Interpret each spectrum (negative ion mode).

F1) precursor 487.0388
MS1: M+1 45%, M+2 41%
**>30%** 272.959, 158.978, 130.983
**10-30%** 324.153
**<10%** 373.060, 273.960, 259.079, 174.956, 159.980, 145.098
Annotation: Likely inorganic or metal-containing ion. Confidence 0.80. It comes off at 0.7 min. Collision energy 30.

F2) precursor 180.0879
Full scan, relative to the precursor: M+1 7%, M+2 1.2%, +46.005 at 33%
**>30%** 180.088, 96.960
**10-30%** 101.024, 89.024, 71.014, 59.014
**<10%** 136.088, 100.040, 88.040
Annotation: Likely formula C6H15NO5 ([M-H]-, ion C6H14NO5-). Much of the strong signal is not assigned to this ion. It comes off at 0.7 min. Collision energy 30.

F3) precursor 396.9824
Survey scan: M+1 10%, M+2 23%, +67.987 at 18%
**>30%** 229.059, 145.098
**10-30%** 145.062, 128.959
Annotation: Formula: undetermined. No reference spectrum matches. It comes off at 0.7 min. Collision energy 30.

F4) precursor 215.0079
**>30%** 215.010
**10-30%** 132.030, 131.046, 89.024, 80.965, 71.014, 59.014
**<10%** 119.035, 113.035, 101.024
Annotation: Formula: undetermined. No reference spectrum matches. The spectrum may be mixed. It comes off at 0.8 min. Collision energy 30.

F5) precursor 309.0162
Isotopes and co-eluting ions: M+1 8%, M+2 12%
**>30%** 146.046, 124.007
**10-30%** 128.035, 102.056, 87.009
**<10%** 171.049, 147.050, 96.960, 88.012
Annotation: Ranked ion formulas (unconfirmed): C7H11N4O6P2- (69% of fragment height). Top candidate: [M-H]- of C7H12N4O6P2. Under C7H11N4O6P2-: assigned ions: 128.035 C5H6NO3-, 102.056 C4H8NO2-, 87.009 C3H3O3-. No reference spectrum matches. It comes off at 0.8 min. Collision energy 30.

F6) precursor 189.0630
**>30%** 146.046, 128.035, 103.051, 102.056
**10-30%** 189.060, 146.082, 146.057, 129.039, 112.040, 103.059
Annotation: Best ion formula, uncertain: C5H9N4O4-. The spectrum may be mixed. It comes off at 0.8 min. Collision energy 30.

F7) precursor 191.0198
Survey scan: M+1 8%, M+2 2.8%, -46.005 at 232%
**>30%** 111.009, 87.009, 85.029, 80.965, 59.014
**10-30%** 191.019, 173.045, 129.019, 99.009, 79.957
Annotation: Ion formula C6H7O7-; adduct and structure open. A better scan would help confirm this. Confidence 0.98. It comes off at 0.9 min. Collision energy 30.
Fragment ions: 59.014: C2H3O2- (C4H4O5 lost) | 85.029: C4H5O2- (C2H2O5 lost) | 87.009: C3H3O3- (C3H4O4 lost) | 99.009: C4H3O3- (C2H4O4 lost) | 111.009: C5H3O3- (CH4O4 lost) | 129.019: C5H5O4- (CH2O3 lost) | 191.019: precursor

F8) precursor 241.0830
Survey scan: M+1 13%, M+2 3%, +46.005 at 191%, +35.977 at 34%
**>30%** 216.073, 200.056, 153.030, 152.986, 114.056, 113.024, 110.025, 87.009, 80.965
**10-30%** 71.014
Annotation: Best ion formula, uncertain: C10H13N2O5-. A better scan would help confirm this. Confidence 0.69. It comes off at 0.9 min. Collision energy 30.
Fragment ions: 71.014: C3H3O2- (C7H10N2O3 lost) | 87.009: C3H3O3- (C7H10N2O2 lost) | 110.025: C5H4NO2- (C5H9NO3 lost) | 113.024: C5H5O3- (C5H8N2O2 lost) | 114.056: C5H8NO2- (C5H5NO3 lost) | 153.030: C6H5N2O3- (C4H8O2 lost) | 200.056: C8H10NO5- (C2H3N lost)

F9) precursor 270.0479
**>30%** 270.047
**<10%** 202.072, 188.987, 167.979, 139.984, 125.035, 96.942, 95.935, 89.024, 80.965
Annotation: Formula: undetermined. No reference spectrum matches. It comes off at 0.9 min. Collision energy 30.

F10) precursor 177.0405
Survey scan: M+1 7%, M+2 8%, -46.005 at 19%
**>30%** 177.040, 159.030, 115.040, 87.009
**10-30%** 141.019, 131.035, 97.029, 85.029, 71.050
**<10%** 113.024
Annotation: Ion formula C6H9O6-; adduct and structure open. A better scan would help confirm this. Confidence 0.98. It comes off at 1.3 min. Collision energy 30.
Fragment ions: 71.050: C4H7O- (C2H2O5 lost) | 85.029: C4H5O2- (C2H4O4 lost) | 87.009: C3H3O3- (C3H6O3 lost) | 97.029: C5H5O2- (CH4O4 lost) | 113.024: C5H5O3- (CH2O2 + H2O lost) | 115.040: C5H7O3- (CH2O3 lost) | 131.035: C5H7O4- (CH2O2 lost) | 141.019: C6H5O4- (2 H2O lost) | 159.030: C6H7O5- (H2O lost) | 177.040: precursor

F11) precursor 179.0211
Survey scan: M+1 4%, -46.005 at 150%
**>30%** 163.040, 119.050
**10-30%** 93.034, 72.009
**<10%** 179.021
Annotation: Formula: undetermined. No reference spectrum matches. It comes off at 1.4 min. Collision energy 30.

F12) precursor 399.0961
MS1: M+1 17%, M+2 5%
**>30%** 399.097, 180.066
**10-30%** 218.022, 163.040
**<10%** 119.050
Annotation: Ranked ion formulas (unconfirmed): C16H20N2O8P- (84% of fragment height). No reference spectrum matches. It comes off at 1.4 min. Collision energy 30.

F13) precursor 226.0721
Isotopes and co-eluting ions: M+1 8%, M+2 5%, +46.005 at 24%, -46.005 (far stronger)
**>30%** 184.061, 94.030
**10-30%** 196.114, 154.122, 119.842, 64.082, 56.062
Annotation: Best ion formula, uncertain: C10H12NO5-. Confidence 0.68. It comes off at 1.4 min. Collision energy 30.
Fragment ions: 94.030: C5H4NO- (C5H8O4 lost) | 184.061: C8H10NO4- (C2H2O lost)

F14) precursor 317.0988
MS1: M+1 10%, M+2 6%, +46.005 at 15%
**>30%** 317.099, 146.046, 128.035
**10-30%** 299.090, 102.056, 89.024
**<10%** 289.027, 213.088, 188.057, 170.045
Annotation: Likely formula C12H18N2O8 ([M-H]-, ion C12H17N2O8-). Class: Carboxylic acids and derivatives. A better scan would help confirm this. Confidence 0.93. It comes off at 1.5 min. Collision energy 30.
Possible structures for C12H18N2O8 [M-H]- (probability): CC(=O)NC(CCC(=O)NC(CCC(=O)O)C(=O)O)C(=O)O (in silico), p=0.12 | CC(=O)NC(CCC(=O)O)C(=O)NC(CCC(=O)O)C(=O)O, p=0.08 | other, p=0.80
Fragment ions: 89.024: C3H5O3- | 102.056: C4H8NO2- | 128.035: C5H6NO3- (C7H11NO5 lost) | 146.046: C5H8NO4- (C7H9NO4 lost) | 170.045: C7H8NO4- (C5H9NO4 lost) | 188.057: C7H10NO5- (C5H7NO3 lost) | 213.088: C9H13N2O4- (C3H4O4 lost) | 317.099: precursor

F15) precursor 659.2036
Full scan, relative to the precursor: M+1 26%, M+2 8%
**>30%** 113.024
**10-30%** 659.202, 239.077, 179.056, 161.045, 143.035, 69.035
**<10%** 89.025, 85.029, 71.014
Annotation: Ranked ion formulas (unconfirmed): C25H39O20- (93% of fragment height). Under C25H39O20-: peaks explained: 239.077 C8H15O8-, 179.056 C6H11O6-, 161.045 C6H9O5-, 143.035 C6H7O4-, 113.024 C5H5O3-, 89.025 C3H5O3-, 85.029 C4H5O2-, 71.014 C3H3O2-, 69.035 C4H5O-. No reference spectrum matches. It comes off at 1.6 min. Collision energy 30.

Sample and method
Mass spectrometer: Thermo Scientific Q Exactive Plus
